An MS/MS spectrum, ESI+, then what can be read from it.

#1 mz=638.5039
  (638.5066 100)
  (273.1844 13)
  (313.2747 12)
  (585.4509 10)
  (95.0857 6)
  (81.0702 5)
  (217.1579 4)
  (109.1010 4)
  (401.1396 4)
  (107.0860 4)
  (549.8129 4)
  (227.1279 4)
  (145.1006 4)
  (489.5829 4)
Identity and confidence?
Low-mass fragments fit 145.1006 C11H13+, 109.1010 C8H13+, 107.0860 C8H11+, 95.0857 C7H11+, 81.0702 C6H9+. Retention 9.2 min.

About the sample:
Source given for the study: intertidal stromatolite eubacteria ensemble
Acquired on: Q Exactive
Preparation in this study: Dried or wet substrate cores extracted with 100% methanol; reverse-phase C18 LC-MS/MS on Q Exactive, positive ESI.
Sample metadata: core depth: 0-1cm; setting: Middle of pool; method: C18 reverse phase, positive ESI, Q Exactive; extract: methanol (100%); material: stromatolite substrate core; time: day 2
Study: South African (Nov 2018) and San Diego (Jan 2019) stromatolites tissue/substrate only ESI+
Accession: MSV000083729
